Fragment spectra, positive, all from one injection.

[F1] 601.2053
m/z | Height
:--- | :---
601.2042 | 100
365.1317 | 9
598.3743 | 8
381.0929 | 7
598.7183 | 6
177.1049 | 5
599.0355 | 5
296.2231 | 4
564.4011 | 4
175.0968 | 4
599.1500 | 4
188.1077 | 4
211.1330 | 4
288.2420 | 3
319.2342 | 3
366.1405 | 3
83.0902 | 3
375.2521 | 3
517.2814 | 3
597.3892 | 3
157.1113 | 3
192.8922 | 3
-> Ion formula probably C32H34NaO10+. This scan alone may not settle the call. It comes off at 6.3 min.

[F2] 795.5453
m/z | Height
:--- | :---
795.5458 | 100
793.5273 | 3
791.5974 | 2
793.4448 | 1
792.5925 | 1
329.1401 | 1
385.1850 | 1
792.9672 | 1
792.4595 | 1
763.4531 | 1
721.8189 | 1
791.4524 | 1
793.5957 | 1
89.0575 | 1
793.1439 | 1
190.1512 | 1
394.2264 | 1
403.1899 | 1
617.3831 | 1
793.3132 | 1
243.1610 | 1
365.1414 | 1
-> Ion formula probably C39H80NaO14+. Another ion of the same compound would help confirm this. It comes off at 6.4 min.

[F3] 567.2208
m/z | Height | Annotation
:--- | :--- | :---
567.2204 | 100 | C29H36NaO10+ (precursor)
347.1104 | 11 | C16H20NaO7+
445.1812 | 6 | C22H30NaO8+
133.0842 | 5 | 
562.3574 | 4 | 
89.0590 | 4 | C4H9O2+
446.1906 | 2 | C22H31NaO8+•
530.3159 | 2 | 
233.0813 | 2 | C13H13O4+
348.1125 | 2 | 
177.1146 | 2 | 
121.0666 | 2 | 
407.1974 | 2 | 
564.3531 | 2 | 
311.1944 | 1 | 
363.1745 | 1 | C27H23O+
451.2346 | 1 | 
562.8588 | 1 | 
529.8165 | 1 | 
349.1153 | 1 | 
496.8018 | 1 | 
87.0451 | 1 | 
-> [M+Na]+ of C29H36O10; a weak lead is 10-Deacetylbaccatin III, CC(=O)OC12COC1CC(O)C1(C)C(=O)C(O)C3=C(C)C(O)CC(O)(C(OC(=O)c4ccccc4)C21)C3(C)C or something close to it. Estimated probability 0.52. It comes off at 6.2 min.
Ranked candidates for C29H36O10 [M+Na]+: 10-Deacetylbaccatin III, CC(=O)OC12COC1CC(O)C1(C)C(=O)C(O)C3=C(C)C(O)CC(O)(C(OC(=O)c4ccccc4)C21)C3(C)C (0.50) | C=C(C)C12OC3(C)OC1C1C(O)C(C)(O)C(O)C4(O)C(O)C(C)=CC4C1(O3)C(C)C2OC(=O)c1ccccc1 (0.05) | not listed (0.45)

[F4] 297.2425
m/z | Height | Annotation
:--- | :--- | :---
233.2278 | 100 | 
261.2221 | 66 | C18H29O+
279.2329 | 65 | C18H31O2+
121.1012 | 56 | C9H13+
135.1161 | 50 | C10H15+
167.1445 | 30 | 
149.1326 | 30 | C11H17+
95.0856 | 25 | C7H11+
280.2325 | 22 | 
137.1326 | 21 | C10H17+
243.2084 | 21 | 
167.1083 | 21 | 
83.0852 | 19 | C6H11+
81.0704 | 19 | C6H9+
297.2440 | 16 | C18H33O3+ (precursor)
93.0700 | 16 | C7H9+
109.1000 | 15 | 
97.0660 | 14 | 
107.0823 | 13 | 
123.1181 | 12 | 
79.0551 | 12 | C6H7+
151.1464 | 12 | 
-> C18H33O3+; most likely C18H32O3 as [M+H]+. No structure assigned. Estimated probability 0.81. It comes off at 6.4 min.

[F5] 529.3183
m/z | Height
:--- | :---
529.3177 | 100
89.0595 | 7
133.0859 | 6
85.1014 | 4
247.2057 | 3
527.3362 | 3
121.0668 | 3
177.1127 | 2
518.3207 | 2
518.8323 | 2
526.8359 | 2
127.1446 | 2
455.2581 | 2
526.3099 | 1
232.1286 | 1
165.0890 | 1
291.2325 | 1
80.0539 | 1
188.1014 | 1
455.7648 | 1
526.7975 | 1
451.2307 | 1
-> Ion formula probably C31H45O7+. This scan alone may not settle the call. It comes off at 6.2 min.

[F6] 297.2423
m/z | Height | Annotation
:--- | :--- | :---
279.2331 | 100 | 
169.1216 | 79 | C10H17O2+
109.1008 | 28 | C8H13+
81.0698 | 27 | C6H9+
280.2355 | 24 | 
127.1117 | 24 | C8H15O+
123.1163 | 21 | C9H15+
95.0860 | 19 | C7H11+
155.1422 | 15 | C10H19O+
153.1280 | 12 | C10H17O+
170.1250 | 9 | 
135.1147 | 9 | 
121.1008 | 8 | C9H13+
297.2424 | 8 | C18H33O3+ (precursor)
138.1364 | 7 | 
251.2367 | 5 | C17H31O+
147.1181 | 5 | 
128.1118 | 5 | 
137.1326 | 5 | C10H17+
261.2205 | 4 | C18H29O+
107.0839 | 4 | 
93.0688 | 4 | 
-> The ion is C18H33O3+. Estimated probability 1.00. It comes off at 6.2 min.

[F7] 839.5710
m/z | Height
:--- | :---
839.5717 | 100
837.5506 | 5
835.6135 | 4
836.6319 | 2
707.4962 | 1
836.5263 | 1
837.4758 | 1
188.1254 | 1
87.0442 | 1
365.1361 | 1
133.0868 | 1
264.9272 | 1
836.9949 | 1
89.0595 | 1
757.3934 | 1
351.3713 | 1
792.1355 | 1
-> Ion formula probably C41H84NaO15+. Another ion of the same compound would help confirm this. It comes off at 6.4 min.

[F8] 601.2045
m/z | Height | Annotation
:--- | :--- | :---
601.2039 | 100 | C32H34NaO10+ (precursor)
381.0941 | 8 | C19H18NaO7+
233.0775 | 6 | C11H14NaO4+
382.0943 | 2 | 
283.2620 | 2 | 
598.9018 | 1 | 
234.0860 | 1 | C11H15NaO4+•
133.0867 | 1 | C6H13O3+
598.3926 | 1 | 
177.1084 | 1 | 
261.1143 | 1 | 
597.4032 | 1 | 
365.1378 | 1 | C22H21O5+
597.8936 | 1 | 
589.8860 | 1 | 
89.0593 | 1 | C4H9O2+
591.3821 | 1 | 
591.8602 | 1 | 
265.2538 | 1 | 
589.3754 | 1 | 
227.1011 | 1 | 
149.0567 | 1 | C7H10NaO2+
-> Ion formula probably C32H34NaO10+. This scan alone may not settle the call. Estimated probability 0.74. It comes off at 6.3 min.

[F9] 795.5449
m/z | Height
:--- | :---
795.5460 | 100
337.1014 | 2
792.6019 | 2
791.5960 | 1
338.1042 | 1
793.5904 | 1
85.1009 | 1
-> Ion formula probably C39H80NaO14+. Another ion of the same compound would help confirm this. It comes off at 6.4 min.

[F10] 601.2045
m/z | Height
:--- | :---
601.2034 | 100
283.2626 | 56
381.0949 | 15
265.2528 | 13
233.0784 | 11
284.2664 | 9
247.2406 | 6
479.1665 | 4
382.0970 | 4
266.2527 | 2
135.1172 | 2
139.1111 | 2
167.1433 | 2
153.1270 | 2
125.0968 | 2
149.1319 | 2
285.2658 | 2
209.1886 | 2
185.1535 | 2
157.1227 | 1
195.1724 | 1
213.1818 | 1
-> Ion formula probably C32H34NaO10+. This scan alone may not settle the call. It comes off at 6.3 min.

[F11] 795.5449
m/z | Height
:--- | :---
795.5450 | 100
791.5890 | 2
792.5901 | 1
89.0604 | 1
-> The ion is C39H80NaO14+. Another ion of the same compound would help confirm this. It comes off at 6.5 min.

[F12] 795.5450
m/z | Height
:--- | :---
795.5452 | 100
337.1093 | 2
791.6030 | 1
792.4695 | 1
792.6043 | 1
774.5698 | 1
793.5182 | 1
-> Ion formula probably C39H80NaO14+. Another ion of the same compound would help confirm this. It comes off at 6.4 min.

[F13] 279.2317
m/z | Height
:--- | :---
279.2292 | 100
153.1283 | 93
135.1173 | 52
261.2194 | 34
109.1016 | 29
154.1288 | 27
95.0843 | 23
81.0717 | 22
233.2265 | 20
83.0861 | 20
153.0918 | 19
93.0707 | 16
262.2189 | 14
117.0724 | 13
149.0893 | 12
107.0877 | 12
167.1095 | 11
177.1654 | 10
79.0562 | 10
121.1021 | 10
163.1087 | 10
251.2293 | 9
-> Mass differences fit CH2O2 to 233.2265. Low-mass fragments fit 135.1173 C10H15+, 109.1016 C8H13+, 83.0861 C6H11+. It comes off at 6.3 min.

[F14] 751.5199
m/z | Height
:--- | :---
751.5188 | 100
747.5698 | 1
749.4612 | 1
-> Ion formula probably C37H76NaO13+. Another ion of the same compound would help confirm this. It comes off at 6.5 min.

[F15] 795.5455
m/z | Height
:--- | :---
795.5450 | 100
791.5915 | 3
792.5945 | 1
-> Ion formula probably C39H80NaO14+. Another ion of the same compound would help confirm this. It comes off at 6.6 min.

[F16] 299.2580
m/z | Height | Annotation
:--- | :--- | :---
299.2582 | 100 | C18H35O3+ (precursor)
141.1267 | 33 | C9H17O+
281.2464 | 25 | C18H33O2+
253.2539 | 21 | 
97.1003 | 16 | C7H13+
263.2400 | 15 | 
245.2224 | 14 | 
83.0868 | 12 | 
81.0696 | 12 | C6H9+
123.1163 | 10 | C9H15+
111.1164 | 8 | C8H15+
95.0847 | 6 | C7H11+
109.1018 | 6 | C8H13+
107.0849 | 6 | C8H11+
235.2523 | 6 | 
111.0789 | 5 | 
169.1587 | 5 | C11H21O+
133.0986 | 5 | 
282.2542 | 5 | 
151.1114 | 4 | C10H15O+
121.1037 | 4 | 
179.1799 | 4 | C13H23+
-> C18H35O3+; most likely C18H34O3 as [M+H]+. No structure assigned. Estimated probability 0.85. It comes off at 6.5 min.
Ranked candidates for C18H34O3 [M+H]+: 10-Oxooctadecanoic acid, CCCCCCCCC(=O)CCCCCCCCC(=O)O (0.26) | FA 18:1+1O, CCCCCCCCC1OC1CCCCCCCC(=O)O (0.05) | not listed (0.69)

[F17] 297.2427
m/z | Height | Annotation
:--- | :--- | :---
279.2321 | 100 | C18H31O2+
153.1262 | 49 | 
280.2352 | 24 | 
251.2357 | 21 | C17H31O+
261.2218 | 18 | C18H29O+
183.1386 | 13 | C11H19O2+
135.1160 | 12 | C10H15+
233.2288 | 11 | 
109.1014 | 11 | C8H13+
95.0878 | 10 | 
121.0989 | 9 | 
97.0661 | 8 | 
83.0862 | 7 | C6H11+
81.0712 | 6 | 
107.0841 | 6 | 
93.0685 | 6 | 
123.1133 | 5 | 
297.2446 | 5 | C18H33O3+ (precursor)
149.1319 | 5 | C11H17+
153.0897 | 5 | 
145.1031 | 4 | 
137.1305 | 4 | 
-> C18H33O3+; most likely C18H32O3 as [M+H]+. No structure assigned. Estimated probability 0.82. It comes off at 6.3 min.

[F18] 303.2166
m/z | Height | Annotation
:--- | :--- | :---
89.0231 | 100 | C3H5O3+
145.0858 | 85 | C7H13O3+
201.1488 | 14 | C11H21O3+
146.0887 | 7 | 
90.0278 | 3 | 
219.1604 | 3 | 
202.1528 | 3 | 
135.0286 | 2 | 
-> Likely dibutyl 2-butoxybutanedioate, CCCCOC(=O)CC(OCCCC)C(=O)OCCCC (C16H30O5, [M+H]+). Estimated probability 0.72. It comes off at 6.6 min.
Ranked candidates for C16H30O5 [M+H]+: dibutyl 2-butoxybutanedioate, CCCCOC(=O)CC(OCCCC)C(=O)OCCCC (0.72) | bis(2-methylpropyl) 2-(2-methylpropoxy)butanedioate, CC(C)COC(=O)CC(OCC(C)C)C(=O)OCC(C)C (0.03) | not listed (0.25)

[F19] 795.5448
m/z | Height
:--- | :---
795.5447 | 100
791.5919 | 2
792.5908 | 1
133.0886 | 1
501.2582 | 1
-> Ion formula probably C39H80NaO14+. Another ion of the same compound would help confirm this. It comes off at 6.5 min.

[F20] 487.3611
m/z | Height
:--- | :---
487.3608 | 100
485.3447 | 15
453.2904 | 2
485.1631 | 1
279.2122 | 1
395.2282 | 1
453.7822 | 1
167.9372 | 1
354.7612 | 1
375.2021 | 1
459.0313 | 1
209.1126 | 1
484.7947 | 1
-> Ion formula probably C25H52NaO7+. Another ion of the same compound would help confirm this. It comes off at 6.4 min.

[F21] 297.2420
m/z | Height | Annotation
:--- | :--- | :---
183.1374 | 100 | C11H19O2+
251.2373 | 47 | C17H31O+
279.2296 | 23 | 
169.1596 | 22 | C11H21O+
252.2396 | 8 | 
184.1410 | 7 | 
141.1269 | 7 | C9H17O+
121.0991 | 6 | 
81.0714 | 5 | 
95.0854 | 5 | C7H11+
83.0855 | 5 | C6H11+
170.1624 | 5 | 
93.0713 | 4 | 
135.1152 | 4 | 
123.1164 | 4 | C9H15+
233.2278 | 3 | 
297.2387 | 3 | C18H33O3+ (precursor)
169.1256 | 2 | 
153.1293 | 2 | 
109.1014 | 2 | 
261.2199 | 2 | 
280.2349 | 2 | 
-> Ion formula probably C18H33O3+. This scan alone may not settle the call. Estimated probability 0.88. It comes off at 6.2 min.

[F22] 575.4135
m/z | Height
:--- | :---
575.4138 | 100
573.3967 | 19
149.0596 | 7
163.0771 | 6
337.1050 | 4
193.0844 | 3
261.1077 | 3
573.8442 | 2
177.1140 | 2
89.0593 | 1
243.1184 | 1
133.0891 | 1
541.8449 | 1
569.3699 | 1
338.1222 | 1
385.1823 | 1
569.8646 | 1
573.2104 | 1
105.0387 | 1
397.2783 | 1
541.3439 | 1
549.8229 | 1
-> Ion formula probably C29H60NaO9+. Another ion of the same compound would help confirm this. It comes off at 6.4 min.

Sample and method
Organism or sample type: Homo sapiens
Mass spectrometer: maXis
Material: feces
Title: Danone fermentation study
Accession: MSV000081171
